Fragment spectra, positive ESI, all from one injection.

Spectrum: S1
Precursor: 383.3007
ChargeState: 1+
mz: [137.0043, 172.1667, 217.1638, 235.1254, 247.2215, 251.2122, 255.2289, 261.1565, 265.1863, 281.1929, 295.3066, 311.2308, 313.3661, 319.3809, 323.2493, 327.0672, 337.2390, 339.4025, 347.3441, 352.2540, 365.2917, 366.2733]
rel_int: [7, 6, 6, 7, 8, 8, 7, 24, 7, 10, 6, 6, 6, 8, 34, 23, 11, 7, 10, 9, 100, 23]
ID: Ion formula probably C20H39N4O3+. (p = 0.55). Retention 16.2 min.
Peak assignments: 251.2122 = C15H27N2O+ | 311.2308 = C17H31N2O3+ (C3H8N2 lost) | 365.2917 = C20H37N4O2+ (H2O lost) | 366.2733 = C20H36N3O3+ (NH3 lost)

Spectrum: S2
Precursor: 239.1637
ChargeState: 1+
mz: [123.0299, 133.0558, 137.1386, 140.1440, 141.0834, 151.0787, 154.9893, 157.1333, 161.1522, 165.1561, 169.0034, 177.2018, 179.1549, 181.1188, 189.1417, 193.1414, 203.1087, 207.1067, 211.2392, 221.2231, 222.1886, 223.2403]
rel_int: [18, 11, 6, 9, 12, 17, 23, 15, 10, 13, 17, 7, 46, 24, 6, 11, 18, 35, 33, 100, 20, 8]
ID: Composition C14H23O3+; not identified further. A better scan would help confirm this. Much of the strong signal is not assigned to this ion. Retention 5.4 min.

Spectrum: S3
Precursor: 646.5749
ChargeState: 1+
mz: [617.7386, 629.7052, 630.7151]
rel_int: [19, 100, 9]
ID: Reads as inorganic or metal-containing ion. (p = 0.65). Retention 63.1 min.

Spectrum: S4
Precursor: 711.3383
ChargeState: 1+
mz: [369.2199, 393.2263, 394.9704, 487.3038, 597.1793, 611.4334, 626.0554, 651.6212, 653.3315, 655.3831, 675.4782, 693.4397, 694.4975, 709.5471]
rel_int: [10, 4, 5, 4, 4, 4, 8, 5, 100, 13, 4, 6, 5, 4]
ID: Formula candidates: C36H55O12S+, score 0.11. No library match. Retention 28.6 min.

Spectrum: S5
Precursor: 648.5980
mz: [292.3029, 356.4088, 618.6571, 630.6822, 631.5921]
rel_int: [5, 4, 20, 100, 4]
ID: Reads as inorganic or metal-containing ion. (p = 0.65). Retention 64.5 min.

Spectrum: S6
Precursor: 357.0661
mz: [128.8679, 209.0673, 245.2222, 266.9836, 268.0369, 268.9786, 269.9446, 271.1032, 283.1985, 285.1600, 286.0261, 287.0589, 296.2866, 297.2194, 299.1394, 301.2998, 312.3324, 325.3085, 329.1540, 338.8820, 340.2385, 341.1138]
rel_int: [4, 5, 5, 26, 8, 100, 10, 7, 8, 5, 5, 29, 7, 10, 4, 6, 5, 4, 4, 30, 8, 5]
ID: Ion formula probably C15H18ClN2O4S+. (p = 0.53). Retention 34.6 min.
Peak assignments: 268.0369 = C12H11ClNO4+ (C3H7NS lost) | 268.9786 = C10H6ClN2O3S+ (C5H12O lost)

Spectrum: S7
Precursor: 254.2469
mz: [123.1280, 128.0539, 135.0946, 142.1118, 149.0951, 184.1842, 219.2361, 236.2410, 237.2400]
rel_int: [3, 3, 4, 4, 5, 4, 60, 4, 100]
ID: Composition C16H32NO+; not identified further. A better scan would help confirm this. Much of the strong signal is not assigned to this ion. Retention 44.3 min.

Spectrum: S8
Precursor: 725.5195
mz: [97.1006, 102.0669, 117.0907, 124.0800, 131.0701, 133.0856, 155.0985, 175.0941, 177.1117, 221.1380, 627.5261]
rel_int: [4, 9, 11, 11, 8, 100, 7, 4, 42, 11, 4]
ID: Fragments with one fitting formula: 133.0856 C6H13O3+, 131.0701 C6H11O3+, 117.0907 C6H13O2+. Formula: undetermined. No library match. Retention 26.6 min.

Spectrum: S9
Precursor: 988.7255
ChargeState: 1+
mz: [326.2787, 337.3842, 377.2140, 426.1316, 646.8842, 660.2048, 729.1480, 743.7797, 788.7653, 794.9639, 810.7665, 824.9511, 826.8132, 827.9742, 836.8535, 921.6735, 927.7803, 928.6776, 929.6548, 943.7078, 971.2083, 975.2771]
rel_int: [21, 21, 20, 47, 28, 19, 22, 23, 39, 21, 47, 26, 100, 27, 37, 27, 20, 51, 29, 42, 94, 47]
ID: Mass differences fit CH3NO to 943.7078, C3H9N to 929.6548. Formula: undetermined. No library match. Retention 59.9 min.

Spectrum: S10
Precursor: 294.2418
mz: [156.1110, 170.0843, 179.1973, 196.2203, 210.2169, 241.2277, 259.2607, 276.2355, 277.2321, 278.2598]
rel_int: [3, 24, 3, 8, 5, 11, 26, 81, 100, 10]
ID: Ion formula probably C18H32NO2+. Much of the strong signal is not assigned to this ion. Retention 21.6 min.

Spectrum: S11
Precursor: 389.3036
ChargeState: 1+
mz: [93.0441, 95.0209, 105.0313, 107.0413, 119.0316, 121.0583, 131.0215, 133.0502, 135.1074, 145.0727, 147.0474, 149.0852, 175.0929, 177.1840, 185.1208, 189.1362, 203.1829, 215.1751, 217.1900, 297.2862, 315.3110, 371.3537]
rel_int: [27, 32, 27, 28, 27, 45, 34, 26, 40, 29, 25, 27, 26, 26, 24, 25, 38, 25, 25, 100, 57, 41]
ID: Composition C25H41O3+; not identified further. A better scan would help confirm this. Retention 63.0 min.

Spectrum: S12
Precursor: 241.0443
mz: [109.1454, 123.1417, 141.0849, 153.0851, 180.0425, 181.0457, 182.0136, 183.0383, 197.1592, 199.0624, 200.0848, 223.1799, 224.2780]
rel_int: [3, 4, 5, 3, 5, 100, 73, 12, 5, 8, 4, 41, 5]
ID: Reads as inorganic or metal-containing ion. A better scan would help confirm this. (p = 0.78). Retention 87.0 min.

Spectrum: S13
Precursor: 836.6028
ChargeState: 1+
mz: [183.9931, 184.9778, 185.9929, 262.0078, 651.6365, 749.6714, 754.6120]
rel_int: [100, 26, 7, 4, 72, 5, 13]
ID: Ion formula probably C48H85NO8P+. The selected precursor is its M+2 isotope peak. Retention 54.0 min.

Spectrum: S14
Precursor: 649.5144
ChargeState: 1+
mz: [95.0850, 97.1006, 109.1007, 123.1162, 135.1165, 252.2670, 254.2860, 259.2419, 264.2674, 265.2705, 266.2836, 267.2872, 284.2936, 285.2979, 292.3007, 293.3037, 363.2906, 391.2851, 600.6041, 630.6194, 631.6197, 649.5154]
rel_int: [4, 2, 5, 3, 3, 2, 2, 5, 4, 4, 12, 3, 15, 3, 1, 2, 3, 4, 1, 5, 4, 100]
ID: Fragments with one fitting formula: 135.1165 C10H15+, 123.1162 C9H15+, 109.1007 C8H13+, 97.1006 C7H13+, 95.0850 C7H11+. Formula: undetermined. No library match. Retention 61.5 min.

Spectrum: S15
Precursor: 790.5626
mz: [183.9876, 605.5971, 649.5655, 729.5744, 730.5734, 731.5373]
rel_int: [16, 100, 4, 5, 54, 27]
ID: A weak lead: PC O-36:5, C44H80NO7P, [M+Na]+. The selected precursor is its M+2 isotope peak. (p = 0.54). Retention 55.2 min.

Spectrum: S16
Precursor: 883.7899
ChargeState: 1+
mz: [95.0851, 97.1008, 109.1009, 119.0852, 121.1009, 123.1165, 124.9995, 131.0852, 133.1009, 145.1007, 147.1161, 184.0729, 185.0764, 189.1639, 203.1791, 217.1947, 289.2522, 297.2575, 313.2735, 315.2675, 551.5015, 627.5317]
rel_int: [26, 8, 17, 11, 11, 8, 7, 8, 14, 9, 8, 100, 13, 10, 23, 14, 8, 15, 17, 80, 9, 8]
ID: Fragments with one fitting formula: 147.1161 C11H15+, 145.1007 C11H13+, 133.1009 C10H13+, 131.0852 C10H11+, 123.1165 C9H15+, 121.1009 C9H13+, 119.0852 C9H11+, 109.1009 C8H13+, 97.1008 C7H13+, 95.0851 C7H11+. Formula: undetermined. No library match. Retention 71.0 min.

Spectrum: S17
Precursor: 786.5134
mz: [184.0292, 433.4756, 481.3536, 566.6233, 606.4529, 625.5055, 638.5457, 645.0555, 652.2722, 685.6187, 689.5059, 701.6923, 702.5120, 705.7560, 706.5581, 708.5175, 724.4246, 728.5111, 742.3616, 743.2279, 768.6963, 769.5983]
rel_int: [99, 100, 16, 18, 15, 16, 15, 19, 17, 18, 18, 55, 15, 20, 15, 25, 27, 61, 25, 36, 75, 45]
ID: Mass differences fit SO3 to 706.5581, C6H12O6 to 606.4529. Formula: undetermined. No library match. Retention 32.1 min.

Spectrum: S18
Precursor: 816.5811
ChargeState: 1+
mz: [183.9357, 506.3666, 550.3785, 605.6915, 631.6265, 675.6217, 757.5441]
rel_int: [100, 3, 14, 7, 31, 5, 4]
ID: Ion formula probably C46H84NNaO7P+. Another ion of the same compound would help confirm this. Much of the strong signal is not assigned to this ion. Retention 54.5 min.

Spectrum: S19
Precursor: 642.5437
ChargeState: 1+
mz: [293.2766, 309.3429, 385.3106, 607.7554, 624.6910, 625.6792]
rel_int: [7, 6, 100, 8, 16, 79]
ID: Ion formula probably C41H72NO4+. (p = 0.55). Retention 60.7 min.
Peak assignments: 385.3106 = C26H41O2+

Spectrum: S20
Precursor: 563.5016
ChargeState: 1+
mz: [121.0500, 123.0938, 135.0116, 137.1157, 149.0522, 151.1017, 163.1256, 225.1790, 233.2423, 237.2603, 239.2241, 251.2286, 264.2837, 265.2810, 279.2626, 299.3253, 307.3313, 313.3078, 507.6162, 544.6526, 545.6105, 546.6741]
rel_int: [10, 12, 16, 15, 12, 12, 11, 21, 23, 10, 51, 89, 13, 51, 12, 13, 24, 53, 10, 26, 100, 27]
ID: Ion formula probably C36H67O4+. Retention 60.2 min.

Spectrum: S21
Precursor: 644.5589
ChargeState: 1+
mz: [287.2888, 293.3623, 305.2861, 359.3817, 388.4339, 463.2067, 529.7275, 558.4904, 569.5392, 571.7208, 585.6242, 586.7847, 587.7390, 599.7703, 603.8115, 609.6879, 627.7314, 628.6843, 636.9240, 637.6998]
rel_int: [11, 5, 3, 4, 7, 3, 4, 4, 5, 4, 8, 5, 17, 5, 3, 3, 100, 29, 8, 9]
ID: Reads as inorganic or metal-containing ion. (p = 0.65). Retention 62.4 min.

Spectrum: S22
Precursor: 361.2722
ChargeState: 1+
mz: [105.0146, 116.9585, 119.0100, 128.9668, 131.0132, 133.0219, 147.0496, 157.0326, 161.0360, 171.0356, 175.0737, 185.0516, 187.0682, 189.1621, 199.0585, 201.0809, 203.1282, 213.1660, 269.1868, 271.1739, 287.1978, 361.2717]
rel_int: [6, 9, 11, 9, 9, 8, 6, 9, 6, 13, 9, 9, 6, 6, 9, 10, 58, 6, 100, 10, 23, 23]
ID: Ion formula probably C23H37O3+. Much of the strong signal is not assigned to this ion. Retention 65.5 min.

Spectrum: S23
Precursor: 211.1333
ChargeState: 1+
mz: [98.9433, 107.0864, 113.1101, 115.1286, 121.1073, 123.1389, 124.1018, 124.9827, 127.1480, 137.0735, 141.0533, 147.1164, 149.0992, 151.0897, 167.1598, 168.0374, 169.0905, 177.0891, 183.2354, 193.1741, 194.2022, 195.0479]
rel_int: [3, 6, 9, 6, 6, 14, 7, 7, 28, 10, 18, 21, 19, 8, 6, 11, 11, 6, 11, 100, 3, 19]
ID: Fragments with one fitting formula: 147.1164 C11H15+. Formula: undetermined. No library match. Retention 1.0 min.

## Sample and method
Organism or sample type: Homo sapiens
Mass spectrometer: LTQ Orbitrap Velos
Preparation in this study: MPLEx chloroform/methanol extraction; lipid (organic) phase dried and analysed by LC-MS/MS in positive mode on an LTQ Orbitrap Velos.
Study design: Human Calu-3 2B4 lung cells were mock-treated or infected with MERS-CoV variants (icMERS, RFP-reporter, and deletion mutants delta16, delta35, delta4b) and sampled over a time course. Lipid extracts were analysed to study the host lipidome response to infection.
Material: Calu-3 2B4 cells
Time: 24 hours
Method: lipidomics, positive mode
Treatment: MERS-CoV expressing RFP infection
Study: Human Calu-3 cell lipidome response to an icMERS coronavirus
